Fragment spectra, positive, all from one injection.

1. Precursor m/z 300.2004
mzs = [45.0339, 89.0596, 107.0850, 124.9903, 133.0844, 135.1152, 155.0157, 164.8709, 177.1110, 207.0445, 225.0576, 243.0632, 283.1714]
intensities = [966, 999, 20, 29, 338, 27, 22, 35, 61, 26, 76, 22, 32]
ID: [M+NH4]+ of C12H26O7, probably Hexaethylene glycol, OCCOCCOCCOCCOCCOCCO. Confidence 0.90. Retention 12.3 min.
Peaks: 45.0339 = C2H5O+; 89.0596 = C4H9O2+ (piece *CCOCCO)
Structure candidates for C12H26O7 [M+NH4]+, most likely first: Hexaethylene glycol, OCCOCCOCCOCCOCCOCCO 90%; not listed 10%

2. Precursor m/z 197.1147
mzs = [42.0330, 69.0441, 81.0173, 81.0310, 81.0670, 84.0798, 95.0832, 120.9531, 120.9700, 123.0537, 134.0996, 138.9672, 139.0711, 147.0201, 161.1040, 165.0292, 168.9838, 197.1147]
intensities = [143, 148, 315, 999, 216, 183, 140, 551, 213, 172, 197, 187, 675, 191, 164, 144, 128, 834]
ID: No confident match or formula. Retention 12.4 min.

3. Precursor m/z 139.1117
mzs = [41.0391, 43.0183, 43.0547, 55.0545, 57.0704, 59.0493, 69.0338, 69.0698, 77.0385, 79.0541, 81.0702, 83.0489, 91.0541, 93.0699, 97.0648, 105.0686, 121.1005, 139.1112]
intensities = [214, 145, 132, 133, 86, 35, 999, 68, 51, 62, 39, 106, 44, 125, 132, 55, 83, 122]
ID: [M+H]+ of C9H14O, probably Isophorone, CC1=CC(=O)CC(C)(C)C1. Class: Organooxygen compounds. Confidence 0.74. Retention 12.4 min.
Peaks: 41.0391 = C3H5+ (loss of C6H10O); 43.0183 = C2H3O+ (loss of C7H12); 43.0547 = C3H7+ (loss of C6H8O); 55.0545 = C4H7+ (loss of C5H8O); 57.0704 = C4H9+ (loss of C5H6O); 69.0338 = C4H5O+ (loss of C5H10); 69.0698 = C5H9+ (loss of C4H6O); 77.0385 = C6H5+ (loss of C3H10O); 79.0541 = C6H7+ (loss of C3H8O); 83.0489 = C5H7O+ (loss of C4H8); 91.0541 = C7H7+ (loss of C2H8O); 93.0699 = C7H9+ (loss of C2H6O); 97.0648 = C6H9O+ (loss of C3H6); 121.1005 = C9H13+ (loss of H2O); 139.1112 = C9H15O+ precursor
Structure candidates for C9H14O [M+H]+, most likely first: Isophorone, CC1=CC(=O)CC(C)(C)C1 74%; 3,4,5-trimethylcyclohex-2-en-1-one, CC1=CC(=O)CC(C)C1C 10%; 4-ethyl-3,4-dimethylcyclopent-2-en-1-one, CCC1(C)CC(=O)C=C1C 4%; 3,5,6-trimethylcyclohex-2-en-1-one, CC1=CC(=O)C(C)C(C)C1 3%; not listed 9%

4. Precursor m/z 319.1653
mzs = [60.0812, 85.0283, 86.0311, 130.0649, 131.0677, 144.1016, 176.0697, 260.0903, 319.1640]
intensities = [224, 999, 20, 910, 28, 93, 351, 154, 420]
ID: Likely formula C17H22N2O4 ([M+H]+, ion C17H23N2O4+). Class: Indoles and derivatives. Confidence 0.89. Retention 12.5 min.
Peaks: 60.0812 = C3H10N+; 85.0283 = C4H5O2+; 130.0649 = C9H8N+; 144.1016 = C7H14NO2+; 176.0697 = C10H10NO2+; 260.0903 = C14H14NO4+ (loss of C3H9N); 319.1640 = C17H23N2O4+ precursor
Structure candidates for C17H22N2O4 [M+H]+, most likely first: C[N+](C)(C)CC(CC(=O)[O-])OC(=O)Cc1c[nH]c2ccccc12 37%; not listed 63%

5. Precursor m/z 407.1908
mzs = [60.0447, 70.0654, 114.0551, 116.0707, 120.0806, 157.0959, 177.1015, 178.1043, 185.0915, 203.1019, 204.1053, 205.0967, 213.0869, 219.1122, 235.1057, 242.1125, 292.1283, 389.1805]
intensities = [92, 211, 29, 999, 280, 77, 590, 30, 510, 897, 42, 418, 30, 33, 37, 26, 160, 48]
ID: By mass alone: 120.0806 C8H10N+, 116.0707 C5H10NO2+, 70.0654 C4H8N+, 60.0447 C2H6NO+. Retention 12.6 min.

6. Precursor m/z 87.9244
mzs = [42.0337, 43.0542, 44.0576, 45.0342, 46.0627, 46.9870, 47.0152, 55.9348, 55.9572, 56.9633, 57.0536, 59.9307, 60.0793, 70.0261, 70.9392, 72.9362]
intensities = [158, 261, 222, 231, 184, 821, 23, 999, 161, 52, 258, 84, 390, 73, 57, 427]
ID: Reads as inorganic or metal-containing ion. Confidence 0.80. Retention 12.8 min.

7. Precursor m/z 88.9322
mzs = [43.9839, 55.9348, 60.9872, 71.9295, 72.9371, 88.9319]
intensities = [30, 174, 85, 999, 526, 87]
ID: Reads as inorganic or metal-containing ion. Confidence 0.80. Retention 12.8 min.

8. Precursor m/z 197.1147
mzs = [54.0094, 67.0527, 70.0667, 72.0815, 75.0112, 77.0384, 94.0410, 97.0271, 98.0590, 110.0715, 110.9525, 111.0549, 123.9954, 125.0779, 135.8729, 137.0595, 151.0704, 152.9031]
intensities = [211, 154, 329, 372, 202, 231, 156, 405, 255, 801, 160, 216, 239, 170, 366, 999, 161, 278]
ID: Not annotated. Retention 13.0 min.

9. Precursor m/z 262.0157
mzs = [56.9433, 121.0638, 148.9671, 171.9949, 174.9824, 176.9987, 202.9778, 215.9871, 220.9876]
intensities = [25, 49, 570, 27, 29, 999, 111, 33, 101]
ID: Reads as iron adduct ion (FeC11H12NO3+). Confidence 0.51. Retention 13.1 min.

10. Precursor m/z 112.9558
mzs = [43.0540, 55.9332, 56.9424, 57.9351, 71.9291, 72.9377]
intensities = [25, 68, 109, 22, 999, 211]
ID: Reads as inorganic or metal-containing ion. Confidence 0.80. Retention 13.1 min.

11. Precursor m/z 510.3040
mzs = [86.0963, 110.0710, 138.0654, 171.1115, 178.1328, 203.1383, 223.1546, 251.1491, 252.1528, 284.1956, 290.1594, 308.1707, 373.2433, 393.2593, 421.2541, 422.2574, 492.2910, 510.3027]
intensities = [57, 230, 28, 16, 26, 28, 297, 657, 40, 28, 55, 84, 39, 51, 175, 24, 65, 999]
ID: Tentatively CC(C)CC(NC(=O)CNC(=O)C(CC(C)C)NC(=O)C(N)Cc1cnc[nH]1)C(=O)NC(C)C(=O)O or a related isomer (C23H39N7O6, [M+H]+). Class: Polypeptides. Confidence 0.52. Retention 13.1 min.
Peaks: 86.0963 = C5H12N+; 110.0710 = C5H8N3+; 138.0654 = C6H8N3O+; 203.1383 = C9H19N2O3+; 284.1956 = C14H26N3O3+; 308.1707 = C14H22N5O3+; 373.2433 = C17H33N4O5+; 393.2593 = C19H33N6O3+; 421.2541 = C20H33N6O4+ (loss of C3H7NO2); 492.2910 = C23H38N7O5+ (loss of H2O); 510.3027 = C23H40N7O6+ precursor
Structure candidates for C23H39N7O6 [M+H]+, most likely first: CC(C)CC(NC(=O)CNC(=O)C(CC(C)C)NC(=O)C(N)Cc1cnc[nH]1)C(=O)NC(C)C(=O)O 32%; CCC(C)C(NC(=O)C(N)Cc1cnc[nH]1)C(=O)NCC(=O)NC(CC(C)C)C(=O)NC(C)C(=O)O (in silico) 3%; not listed 65%

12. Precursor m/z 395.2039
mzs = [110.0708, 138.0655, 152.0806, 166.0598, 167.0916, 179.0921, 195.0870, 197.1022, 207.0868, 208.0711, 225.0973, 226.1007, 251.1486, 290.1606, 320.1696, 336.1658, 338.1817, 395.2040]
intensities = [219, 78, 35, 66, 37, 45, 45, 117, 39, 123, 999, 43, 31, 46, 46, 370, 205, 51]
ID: Likely formula C17H26N6O5 ([M+H]+, ion C17H27N6O5+). Confidence 0.75. Retention 13.4 min.
Peaks: 110.0708 = C5H8N3+; 138.0655 = C6H8N3O+; 166.0598 = C7H8N3O2+; 179.0921 = C8H11N4O+; 195.0870 = C8H11N4O2+; 197.1022 = C8H13N4O2+; 208.0711 = C9H10N3O3+; 225.0973 = C9H13N4O3+; 290.1606 = C14H20N5O2+; 320.1696 = C15H22N5O3+ (loss of C2H5NO2); 336.1658 = C15H22N5O4+ (loss of C2H5NO); 338.1817 = C15H24N5O4+ (loss of C2H3NO); 395.2040 = C17H27N6O5+ precursor

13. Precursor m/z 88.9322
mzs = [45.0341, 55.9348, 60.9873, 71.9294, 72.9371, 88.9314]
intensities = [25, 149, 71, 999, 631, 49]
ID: Reads as inorganic or metal-containing ion. Confidence 0.80. Retention 13.4 min.

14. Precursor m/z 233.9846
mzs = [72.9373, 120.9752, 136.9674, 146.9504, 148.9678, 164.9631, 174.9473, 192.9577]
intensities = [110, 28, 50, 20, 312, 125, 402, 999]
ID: Reads as inorganic or metal-containing ion. Confidence 0.80. Retention 13.9 min.

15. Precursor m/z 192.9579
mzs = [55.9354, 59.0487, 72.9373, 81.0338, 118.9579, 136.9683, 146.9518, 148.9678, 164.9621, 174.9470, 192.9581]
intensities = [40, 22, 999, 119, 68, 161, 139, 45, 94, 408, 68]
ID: Reads as inorganic or metal-containing ion. Confidence 0.80. Retention 14.0 min.

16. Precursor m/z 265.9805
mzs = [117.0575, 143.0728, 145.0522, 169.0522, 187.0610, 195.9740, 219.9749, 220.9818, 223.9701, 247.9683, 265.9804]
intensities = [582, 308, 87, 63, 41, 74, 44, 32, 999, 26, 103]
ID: Likely formula C11H8BrNO2 ([M+H]+, ion C11H9BrNO2+). Confidence 0.73. Retention 14.0 min.
Peaks: 117.0575 = C8H7N+•; 143.0728 = C10H9N+•; 219.9749 = C10H7BrN+ (loss of CH2O2); 223.9701 = C9H7BrNO+ (loss of C2H2O); 265.9804 = C11H9BrNO2+ precursor

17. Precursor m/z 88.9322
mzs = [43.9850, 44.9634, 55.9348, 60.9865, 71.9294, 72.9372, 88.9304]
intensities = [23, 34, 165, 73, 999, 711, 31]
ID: Reads as inorganic or metal-containing ion. Confidence 0.80. Retention 14.0 min.

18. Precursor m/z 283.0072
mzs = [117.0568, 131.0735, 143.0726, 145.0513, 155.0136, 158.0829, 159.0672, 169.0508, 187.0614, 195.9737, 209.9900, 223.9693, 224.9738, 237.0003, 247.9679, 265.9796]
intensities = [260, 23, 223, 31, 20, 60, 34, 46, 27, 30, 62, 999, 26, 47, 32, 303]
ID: Tentatively 5-Bromo-tryptophan, NC(Cc1c[nH]c2ccc(Br)cc12)C(=O)O or a related isomer (C11H11BrN2O2, [M+H]+). Class: Indoles and derivatives. Confidence 0.51. Retention 14.1 min.
Peaks: 117.0568 = C8H7N+•; 143.0726 = C10H9N+•; 209.9900 = C9H9BrN+ (loss of C2H3NO2); 223.9693 = C9H7BrNO+ (loss of C2H5NO); 265.9796 = C11H9BrNO2+ (loss of NH3)
Structure candidates for C11H11BrN2O2 [M+H]+, most likely first: 5-Bromo-tryptophan, NC(Cc1c[nH]c2ccc(Br)cc12)C(=O)O 22%; 2-amino-3-(6-bromo-1H-indol-3-yl)propanoic acid, NC(Cc1c[nH]c2cc(Br)ccc12)C(=O)O 18%; not listed 60%

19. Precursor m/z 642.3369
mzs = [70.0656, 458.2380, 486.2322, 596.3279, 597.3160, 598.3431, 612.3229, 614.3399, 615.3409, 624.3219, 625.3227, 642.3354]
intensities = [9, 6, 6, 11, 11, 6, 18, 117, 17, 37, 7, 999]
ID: Precursor loses CO to 614.3399. By mass alone: 70.0656 C4H8N+. Formula candidates: C46H44NO2+ (80% of fragment height). Retention 14.1 min.

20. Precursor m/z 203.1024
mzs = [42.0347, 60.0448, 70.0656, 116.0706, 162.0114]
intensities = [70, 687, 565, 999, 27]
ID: [M+H]+ of C8H14N2O4; probably Ser-Pro, NC(CO)C(=O)N1CCCC1C(=O)O or a near isomer. Class: Carboxylic acids and derivatives. Confidence 0.71. Retention 14.2 min.
Peaks: 42.0347 = C2H4N+; 60.0448 = C2H6NO+; 70.0656 = C4H8N+; 116.0706 = C5H10NO2+ (loss of C3H5NO2)
Structure candidates for C8H14N2O4 [M+H]+, most likely first: Ser-Pro, NC(CO)C(=O)N1CCCC1C(=O)O 71%; not listed 29%

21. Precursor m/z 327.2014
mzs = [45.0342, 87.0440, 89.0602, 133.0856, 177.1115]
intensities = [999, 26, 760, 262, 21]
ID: [M+H]+ of C14H30O8; probably heptaethylene glycol, OCCOCCOCCOCCOCCOCCOCCO or a near isomer. Class: Organooxygen compounds. Confidence 0.84. Retention 14.5 min.
Peaks: 45.0342 = C2H5O+; 89.0602 = C4H9O2+; 133.0856 = C6H13O3+
Structure candidates for C14H30O8 [M+H]+, most likely first: heptaethylene glycol, OCCOCCOCCOCCOCCOCCOCCO 46%; not listed 54%

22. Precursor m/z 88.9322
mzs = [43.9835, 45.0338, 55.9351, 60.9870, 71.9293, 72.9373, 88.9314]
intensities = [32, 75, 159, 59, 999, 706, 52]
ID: Reads as inorganic or metal-containing ion. Confidence 0.80. Retention 14.6 min.

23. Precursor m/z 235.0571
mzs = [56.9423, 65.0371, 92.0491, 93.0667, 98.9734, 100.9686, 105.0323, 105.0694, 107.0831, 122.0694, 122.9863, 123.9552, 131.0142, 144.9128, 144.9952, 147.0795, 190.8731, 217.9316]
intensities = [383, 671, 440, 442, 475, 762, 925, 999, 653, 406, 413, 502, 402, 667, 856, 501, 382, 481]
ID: By mass alone: 105.0694 C8H9+, 92.0491 C6H6N+. Retention 14.7 min.

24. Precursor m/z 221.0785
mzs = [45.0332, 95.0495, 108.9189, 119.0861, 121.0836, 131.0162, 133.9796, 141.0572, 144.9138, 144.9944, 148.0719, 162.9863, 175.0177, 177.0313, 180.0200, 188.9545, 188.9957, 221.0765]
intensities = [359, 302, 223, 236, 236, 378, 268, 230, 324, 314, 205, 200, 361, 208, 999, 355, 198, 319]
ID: By mass alone: 95.0495 C6H7O+, 45.0332 C2H5O+. Retention 14.8 min.

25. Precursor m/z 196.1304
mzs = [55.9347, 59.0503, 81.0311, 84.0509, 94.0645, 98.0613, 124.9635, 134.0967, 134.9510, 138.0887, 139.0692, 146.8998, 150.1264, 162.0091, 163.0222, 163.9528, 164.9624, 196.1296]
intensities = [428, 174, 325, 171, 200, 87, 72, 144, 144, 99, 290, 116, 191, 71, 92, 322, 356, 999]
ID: Unknown. Retention 14.9 min.

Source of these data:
Species: Homo sapiens
MS platform: 6545 Q-TOF LC/MS
Data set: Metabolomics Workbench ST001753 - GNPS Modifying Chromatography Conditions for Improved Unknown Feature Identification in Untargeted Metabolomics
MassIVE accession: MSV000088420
